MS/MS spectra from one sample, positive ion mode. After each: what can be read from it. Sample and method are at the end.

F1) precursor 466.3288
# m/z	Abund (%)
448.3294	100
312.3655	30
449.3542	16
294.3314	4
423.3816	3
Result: The ion is C23H49NO6P+. A better scan would help confirm this. Much of the strong signal is not assigned to this ion. RT 27.0 min.

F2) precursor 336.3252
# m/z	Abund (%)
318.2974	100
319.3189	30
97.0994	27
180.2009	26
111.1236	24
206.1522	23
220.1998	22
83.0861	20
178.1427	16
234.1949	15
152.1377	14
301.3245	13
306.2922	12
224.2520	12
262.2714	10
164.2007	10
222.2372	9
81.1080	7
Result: The ion is C22H42NO+. A better scan would help confirm this. Much of the strong signal is not assigned to this ion. RT 27.1 min.

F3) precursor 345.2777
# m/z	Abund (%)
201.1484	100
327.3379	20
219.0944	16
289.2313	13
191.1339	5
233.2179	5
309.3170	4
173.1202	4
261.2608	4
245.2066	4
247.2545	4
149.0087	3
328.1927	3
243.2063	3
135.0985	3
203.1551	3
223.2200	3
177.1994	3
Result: The ion is C23H37O2+. A better scan would help confirm this. Much of the strong signal is not assigned to this ion. RT 27.2 min.

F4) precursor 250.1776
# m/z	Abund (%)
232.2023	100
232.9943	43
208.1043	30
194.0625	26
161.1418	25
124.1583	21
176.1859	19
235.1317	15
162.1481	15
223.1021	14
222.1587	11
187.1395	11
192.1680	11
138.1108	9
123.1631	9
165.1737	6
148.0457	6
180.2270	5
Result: Tentative composition C13H25NNaO2+. Another ion of the same compound would help confirm this. Much of the strong signal is not assigned to this ion. RT 27.3 min.

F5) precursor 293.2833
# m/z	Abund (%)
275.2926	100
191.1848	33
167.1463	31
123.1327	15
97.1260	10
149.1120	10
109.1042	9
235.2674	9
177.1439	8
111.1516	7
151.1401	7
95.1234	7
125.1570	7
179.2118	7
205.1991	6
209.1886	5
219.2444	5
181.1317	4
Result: The ion is C20H37O+. A better scan would help confirm this. Much of the strong signal is not assigned to this ion. RT 27.4 min.

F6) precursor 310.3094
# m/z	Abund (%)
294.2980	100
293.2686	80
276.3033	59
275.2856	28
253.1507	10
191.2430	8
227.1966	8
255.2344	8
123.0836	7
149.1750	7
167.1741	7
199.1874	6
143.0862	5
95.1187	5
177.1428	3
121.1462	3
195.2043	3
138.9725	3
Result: Tentative composition C20H40NO+. Another ion of the same compound would help confirm this. Much of the strong signal is not assigned to this ion. RT 27.5 min.

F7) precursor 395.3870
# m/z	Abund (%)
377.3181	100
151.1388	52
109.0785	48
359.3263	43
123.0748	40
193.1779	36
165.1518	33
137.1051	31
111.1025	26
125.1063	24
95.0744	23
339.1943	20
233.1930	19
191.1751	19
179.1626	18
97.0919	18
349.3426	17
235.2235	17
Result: The ion is C26H51O2+. A better scan would help confirm this. Much of the strong signal is not assigned to this ion. RT 27.5 min.

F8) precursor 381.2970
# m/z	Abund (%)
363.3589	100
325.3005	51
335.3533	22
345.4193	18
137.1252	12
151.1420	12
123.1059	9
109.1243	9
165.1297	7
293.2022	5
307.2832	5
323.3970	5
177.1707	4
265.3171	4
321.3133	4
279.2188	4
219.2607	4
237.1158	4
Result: Tentative composition C21H42NaO4+. A better scan would help confirm this. Much of the strong signal is not assigned to this ion. RT 27.7 min.

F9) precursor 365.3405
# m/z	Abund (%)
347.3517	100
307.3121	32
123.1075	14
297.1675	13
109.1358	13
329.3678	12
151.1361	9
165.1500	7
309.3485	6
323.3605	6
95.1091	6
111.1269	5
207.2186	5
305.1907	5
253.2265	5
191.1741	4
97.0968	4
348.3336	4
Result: The ion is C24H45O2+. A better scan would help confirm this. Much of the strong signal is not assigned to this ion. RT 27.7 min.

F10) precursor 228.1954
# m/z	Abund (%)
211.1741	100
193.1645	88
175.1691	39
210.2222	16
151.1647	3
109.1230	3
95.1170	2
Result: The ion is C13H26NO2+. A better scan would help confirm this. Much of the strong signal is not assigned to this ion. RT 27.8 min.

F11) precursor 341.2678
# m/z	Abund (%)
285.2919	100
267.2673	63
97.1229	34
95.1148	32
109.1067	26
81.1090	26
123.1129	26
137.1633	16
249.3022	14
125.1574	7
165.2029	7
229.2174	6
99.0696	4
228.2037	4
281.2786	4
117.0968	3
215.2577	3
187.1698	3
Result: Tentative composition C20H37O4+. A better scan would help confirm this. Much of the strong signal is not assigned to this ion. RT 27.8 min.

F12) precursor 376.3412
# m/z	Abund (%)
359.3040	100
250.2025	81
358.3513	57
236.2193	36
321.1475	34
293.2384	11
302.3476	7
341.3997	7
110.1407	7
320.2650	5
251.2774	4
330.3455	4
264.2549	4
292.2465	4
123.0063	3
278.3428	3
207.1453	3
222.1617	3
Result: Tentative composition C21H46NO4+. RT 27.9 min.

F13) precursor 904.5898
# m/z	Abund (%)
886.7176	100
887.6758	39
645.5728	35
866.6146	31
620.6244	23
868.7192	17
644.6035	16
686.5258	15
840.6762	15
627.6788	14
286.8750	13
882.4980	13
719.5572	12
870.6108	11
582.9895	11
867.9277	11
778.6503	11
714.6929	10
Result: Tentative composition C47H87NO13P+. Much of the strong signal is not assigned to this ion. RT 27.9 min.

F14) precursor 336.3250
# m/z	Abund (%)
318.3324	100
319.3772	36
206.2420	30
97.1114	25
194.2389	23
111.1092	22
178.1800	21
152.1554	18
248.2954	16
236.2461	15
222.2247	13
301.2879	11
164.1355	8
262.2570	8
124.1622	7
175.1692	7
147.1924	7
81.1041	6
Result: Tentative composition C22H42NO+. A better scan would help confirm this. Much of the strong signal is not assigned to this ion. RT 28.2 min.

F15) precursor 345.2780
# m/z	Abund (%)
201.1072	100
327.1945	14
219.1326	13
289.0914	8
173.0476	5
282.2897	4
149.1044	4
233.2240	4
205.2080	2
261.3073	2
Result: The ion is C23H37O2+. A better scan would help confirm this. Much of the strong signal is not assigned to this ion. RT 28.3 min.

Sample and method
Source: Homo sapiens
Instrument: LTQ Orbitrap Velos
Treatment: icMERS-CoV infection
Time: 24 h
Material: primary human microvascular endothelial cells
Extract: MPLEx chloroform phase (lipids)
Method: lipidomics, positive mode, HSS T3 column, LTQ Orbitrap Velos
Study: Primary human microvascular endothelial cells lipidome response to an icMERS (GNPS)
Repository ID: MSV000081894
